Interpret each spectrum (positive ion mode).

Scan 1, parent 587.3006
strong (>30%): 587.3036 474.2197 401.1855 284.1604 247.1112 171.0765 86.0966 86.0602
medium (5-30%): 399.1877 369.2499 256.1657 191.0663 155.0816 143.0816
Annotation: Fragments with one fitting formula: 171.0765 C7H11N2O3+, 155.0816 C7H11N2O2+, 143.0816 C6H11N2O2+, 86.0966 C5H12N+, 86.0602 C4H8NO+. Tentative formulas, best first: C29H43N6O5S+, score 0.24. RT = 121 s

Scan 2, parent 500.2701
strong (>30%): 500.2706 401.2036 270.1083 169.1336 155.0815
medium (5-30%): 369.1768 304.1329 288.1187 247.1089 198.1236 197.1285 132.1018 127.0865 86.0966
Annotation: Fragments with one fitting formula: 169.1336 C9H17N2O+, 155.0815 C7H11N2O2+, 132.1018 C6H14NO2+, 127.0865 C6H11N2O+, 86.0966 C5H12N+. RT = 121 s

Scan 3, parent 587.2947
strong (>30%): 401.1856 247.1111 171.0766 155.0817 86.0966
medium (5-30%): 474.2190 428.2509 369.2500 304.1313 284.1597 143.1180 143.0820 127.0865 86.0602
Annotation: Fragments with one fitting formula: 171.0766 C7H11N2O3+, 155.0817 C7H11N2O2+, 143.1180 C7H15N2O+, 143.0820 C6H11N2O2+, 127.0865 C6H11N2O+, 86.0966 C5H12N+, 86.0602 C4H8NO+. RT = 123 s

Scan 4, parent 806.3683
strong (>30%): 602.2784 [C24H40N7O11+] 357.1407 242.1136 [C10H16N3O4+] 171.0765 [C7H11N2O3+] 86.0602 [C4H8NO+]
medium (5-30%): 513.2304 485.2355 418.2089 414.1615 272.1236 [C11H18N3O5+] 214.1188 [C9H16N3O3+] 188.1032 [C7H14N3O3+] 143.0816 [C6H11N2O2+] 120.0808 [C8H10N+]
Annotation: Likely formula C35H51N9O13 ([M+H]+, ion C35H52N9O13+). Estimated probability 0.78. RT = 125 s.
Structure candidates for C35H51N9O13 [M+H]+, most likely first: CC(NC(=O)C(NC(=O)CNC(=O)C(CC(=O)O)NC(=O)C(C)NC(=O)CNC(=O)C1CC(O)CN1C(=O)C(Cc1ccccc1)NC(=O)CN)C(C)C)C(=O)O (in silico), p=0.14; not listed, p=0.86

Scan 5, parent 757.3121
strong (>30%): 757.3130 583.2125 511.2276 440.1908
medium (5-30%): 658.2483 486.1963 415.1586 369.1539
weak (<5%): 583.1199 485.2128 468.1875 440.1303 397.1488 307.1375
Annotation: Ion formula probably C32H46N8NaO12+. Estimated probability 0.51. RT = 129 s

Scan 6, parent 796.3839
strong (>30%): 515.2464 345.1770 [C14H25N4O6+] 339.1667 171.0766 [C7H11N2O3+] 86.0602 [C4H8NO+]
medium (5-30%): 497.2350 452.2135 396.1882 311.1708 268.1293 [C12H18N3O4+] 226.1187 [C10H16N3O3+] 169.0972 [C8H13N2O2+] 141.1022 [C7H13N2O+] 86.0965 [C5H12N+]
Annotation: Ion formula probably C34H54N9O13+. Estimated probability 0.67. RT = 125 s

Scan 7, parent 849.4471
strong (>30%): 849.4480 [C38H61N10O12+ (precursor)] 537.3035 155.0816 [C7H11N2O2+] 127.0866 [C6H11N2O+]
medium (5-30%): 440.2527 [C21H30N9O2+] 392.1935 337.2238 [C17H29N4O3+] 295.1404 [C13H19N4O4+] 286.1759 [C13H24N3O4+] 252.1341 [C12H18N3O3+] 238.1190 [C11H16N3O3+] 212.1037 [C9H14N3O3+] 211.1452 183.1493 [C10H19N2O+]
Annotation: Ion formula probably C38H61N10O12+. Another ion of the same compound would help confirm this. Estimated probability 0.53. RT = 126 s

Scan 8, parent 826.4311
strong (>30%): 826.4315 [C36H60N9O13+ (precursor)] 656.3260 86.0602 [C4H8NO+]
medium (5-30%): 543.2825 [C28H39N4O7+] 373.2073 284.1251 227.1028 [C10H15N2O4+] 185.0922 [C8H13N2O3+] 171.1128 [C8H15N2O2+] 171.0764 [C7H11N2O3+] 155.0817 [C7H11N2O2+] 143.0813 [C6H11N2O2+] 127.0866 [C6H11N2O+] 86.0965 [C5H12N+]
Annotation: Likely formula C36H59N9O13 ([M+H]+, ion C36H60N9O13+). Estimated probability 0.80. RT = 130 s

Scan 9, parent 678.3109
strong (>30%): 678.3105 [C30H44N7O11+ (precursor)] 357.1409 [C14H21N4O7+] 242.1137 [C10H16N3O4+] 171.0765 [C7H11N2O3+] 120.0809 [C8H10N+] 86.0602 [C4H8NO+]
medium (5-30%): 531.2401 [C21H35N6O10+] 504.2094 [C23H30N5O8+] 389.1818 361.1876 [C18H25N4O4+] 318.1445 [C16H20N3O4+] 261.1233 [C14H17N2O3+] 233.1286 [C13H17N2O2+] 143.0817 [C6H11N2O2+]
Annotation: Likely formula C30H43N7O11 ([M+H]+, ion C30H44N7O11+). Likely class: Polypeptides. Estimated probability 0.89. RT = 123 s

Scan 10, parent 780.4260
strong (>30%): 780.4258 [C35H58N9O11+ (precursor)] 215.1393 [C10H19N2O3+] 155.0816 [C7H11N2O2+] 127.0866 [C6H11N2O+]
medium (5-30%): 566.2932 [C25H40N7O8+] 527.2830 [C23H39N6O8+] 509.2730 470.2604 272.1603 [C12H22N3O4+] 256.1292 [C11H18N3O4+] 238.1193 [C11H16N3O3+] 236.1392 [C12H18N3O2+] 212.1030 [C9H14N3O3+] 169.1337 [C9H17N2O+]
Annotation: Likely formula C35H57N9O11 ([M+H]+, ion C35H58N9O11+). Estimated probability 0.78. RT = 128 s.
Structure candidates for C35H57N9O11 [M+H]+, most likely first: CC(C)C(NC(=O)C1CCCN1C(=O)CNC(=O)C(NC(=O)C1CCCN1C(=O)CNC(=O)C(NC(=O)C1CCCN1C(=O)CN)C(C)C)C(C)O)C(=O)O (in silico), p=0.21; not listed, p=0.79

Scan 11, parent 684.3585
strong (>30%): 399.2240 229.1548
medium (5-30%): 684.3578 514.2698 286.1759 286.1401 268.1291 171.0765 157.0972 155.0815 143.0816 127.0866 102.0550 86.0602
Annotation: Fragments with one fitting formula: 171.0765 C7H11N2O3+, 157.0972 C7H13N2O2+, 155.0815 C7H11N2O2+, 143.0816 C6H11N2O2+, 127.0866 C6H11N2O+, 102.0550 C4H8NO2+, 86.0602 C4H8NO+. RT = 122 s

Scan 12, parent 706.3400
strong (>30%): 706.3369 [C32H48N7O11+ (precursor)] 308.1213
medium (5-30%): 593.2556 [C26H37N6O10+] 421.2064 [C19H33O10+] 211.0692
weak (<5%): 660.2703 496.1964 [C27H30NO8+] 450.1952 280.1263 189.0878 171.0764 155.0820 [C7H11N2O2+] 130.8802 86.0602 [C4H8NO+]
Annotation: Ion formula probably C32H48N7O11+. Another ion of the same compound would help confirm this. Estimated probability 0.66. RT = 124 s

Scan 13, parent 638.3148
strong (>30%): 357.1771 [C15H25N4O6+] 187.1077 [C8H15N2O3+]
medium (5-30%): 244.1292 [C10H18N3O4+] 171.0764 [C7H11N2O3+] 155.0815 [C7H11N2O2+] 143.0816 [C6H11N2O2+] 127.0866 [C6H11N2O+] 86.0965 [C5H12N+] 86.0602 [C4H8NO+]
weak (<5%): 452.2133 424.2190 395.1921 339.1666 268.1289
Annotation: Likely formula C28H43N7O10 ([M+H]+, ion C28H44N7O10+). Estimated probability 0.86. RT = 123 s

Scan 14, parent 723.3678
strong (>30%): 723.3676 [C32H51N8O11+ (precursor)] 399.2239 302.1708 [C13H24N3O5+] 171.0764 [C7H11N2O3+] 155.0815 [C7H11N2O2+] 127.0866 [C6H11N2O+]
medium (5-30%): 666.3477 569.2922 [C25H41N6O9+] 422.2040 [C19H28N5O6+] 325.1505 268.1292 [C12H18N3O4+] 250.1184 [C12H16N3O3+] 143.0818 [C6H11N2O2+] 86.0602 [C4H8NO+]
Annotation: Likely formula C32H50N8O11 ([M+H]+, ion C32H51N8O11+). A better scan would help confirm this. Estimated probability 0.73. RT = 125 s.
Structure candidates for C32H50N8O11 [M+H]+, most likely first: CC(C)CC(NC(=O)CNC(=O)C1CC(O)CN1C(=O)C1CCCN1C(=O)CNC(=O)C1CC(O)CN1C(=O)C1CCCN1C(=O)CN)C(=O)O (in silico), p=0.10; not listed, p=0.90

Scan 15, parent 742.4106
strong (>30%): 317.1456 [C12H21N4O6+] 147.0765 [C5H11N2O3+]
medium (5-30%): 426.2713 398.2764 327.2021 313.1868 225.1600 [C12H21N2O2+] 204.0982 [C7H14N3O4+] 197.1649 [C11H21N2O+] 171.0766 [C7H11N2O3+] 130.0500 [C5H8NO3+] 129.1022 [C6H13N2O+] 86.0966 [C5H12N+] 86.0602 [C4H8NO+]
Annotation: Ion formula probably C32H56N9O11+. Estimated probability 0.78. RT = 126 s

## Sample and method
Organism or sample type: Pseudomonas sp. 1606
Acquired on: Q Exactive
Preparation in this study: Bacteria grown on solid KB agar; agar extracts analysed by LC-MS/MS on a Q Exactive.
Time: 48 h
Data set: Pseud Bac interaction
Tags: Bacterial interactions
MassIVE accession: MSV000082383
